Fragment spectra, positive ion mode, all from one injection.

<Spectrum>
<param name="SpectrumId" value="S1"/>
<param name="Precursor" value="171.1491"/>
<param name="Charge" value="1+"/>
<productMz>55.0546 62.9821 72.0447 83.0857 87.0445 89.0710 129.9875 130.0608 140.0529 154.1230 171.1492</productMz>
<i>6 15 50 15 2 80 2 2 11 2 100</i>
<annotation>"C4H7+" "" "C3H6NO+" "C6H11+ (*C1CCCCC1)" "" "C3H9N2O+" "" "" "" "" "C9H19N2O+ precursor"</annotation>
</Spectrum>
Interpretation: Likely 3-Cyclohexyl-1,1-dimethylurea, CN(C)C(=O)NC1CCCCC1 (C9H18N2O, [M+H]+). Confidence 0.72. Observed at 8.5 min.
Candidates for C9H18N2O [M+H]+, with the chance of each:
0.72 3-Cyclohexyl-1,1-dimethylurea, CN(C)C(=O)NC1CCCCC1
0.28 not listed

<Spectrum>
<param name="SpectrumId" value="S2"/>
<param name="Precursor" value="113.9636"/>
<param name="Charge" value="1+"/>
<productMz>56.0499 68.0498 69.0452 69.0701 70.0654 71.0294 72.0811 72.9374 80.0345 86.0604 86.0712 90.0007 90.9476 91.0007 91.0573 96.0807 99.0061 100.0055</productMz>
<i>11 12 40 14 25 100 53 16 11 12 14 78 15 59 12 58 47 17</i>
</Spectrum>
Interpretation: Probably not a sample metabolite as such: iron adduct ion, FeC2H4NO+. A better scan would help confirm this. Confidence 0.95. Observed at 8.4 min.

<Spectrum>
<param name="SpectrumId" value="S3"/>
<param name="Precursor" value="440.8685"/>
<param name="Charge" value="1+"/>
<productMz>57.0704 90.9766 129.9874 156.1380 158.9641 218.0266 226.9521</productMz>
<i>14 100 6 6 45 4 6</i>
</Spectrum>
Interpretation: Likely inorganic or metal-containing ion. Confidence 0.80. Observed at 8.5 min.

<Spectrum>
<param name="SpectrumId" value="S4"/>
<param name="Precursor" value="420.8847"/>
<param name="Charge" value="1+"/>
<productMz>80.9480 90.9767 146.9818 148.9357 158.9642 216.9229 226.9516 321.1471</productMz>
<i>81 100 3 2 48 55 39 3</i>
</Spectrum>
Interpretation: Likely inorganic or metal-containing ion. Confidence 0.80. Observed at 8.4 min.

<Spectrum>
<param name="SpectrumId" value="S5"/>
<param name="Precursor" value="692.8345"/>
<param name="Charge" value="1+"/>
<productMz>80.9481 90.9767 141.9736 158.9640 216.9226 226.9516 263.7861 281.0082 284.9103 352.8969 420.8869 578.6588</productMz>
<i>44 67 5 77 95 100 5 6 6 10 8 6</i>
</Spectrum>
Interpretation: Likely inorganic or metal-containing ion. Confidence 0.80. Observed at 8.5 min.

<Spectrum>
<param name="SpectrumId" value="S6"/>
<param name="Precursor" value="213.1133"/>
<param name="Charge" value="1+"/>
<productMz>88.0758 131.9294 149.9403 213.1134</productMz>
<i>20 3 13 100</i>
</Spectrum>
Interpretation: Ion formula probably C12H13N4+. Another ion of the same compound would help confirm this. Observed at 8.5 min.

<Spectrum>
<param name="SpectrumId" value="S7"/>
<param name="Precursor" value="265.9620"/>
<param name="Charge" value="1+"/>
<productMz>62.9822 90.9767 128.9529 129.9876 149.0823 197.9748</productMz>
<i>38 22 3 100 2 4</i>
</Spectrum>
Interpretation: Likely inorganic or metal-containing ion. Confidence 0.80. Observed at 8.4 min.

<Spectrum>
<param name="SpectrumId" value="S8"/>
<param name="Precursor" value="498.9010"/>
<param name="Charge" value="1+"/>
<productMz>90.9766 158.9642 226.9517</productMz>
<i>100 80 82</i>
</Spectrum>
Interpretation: Probably not a sample metabolite as such: salt cluster ion, C7H3O10F6Na6+. Confidence 0.96. Observed at 8.4 min.

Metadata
Instrument: Q Exactive
Method: C18 RP UHPLC positive, Q Exactive
Run type: blank
Data set: Neurogerm Core buffer-stored samples.
Accession: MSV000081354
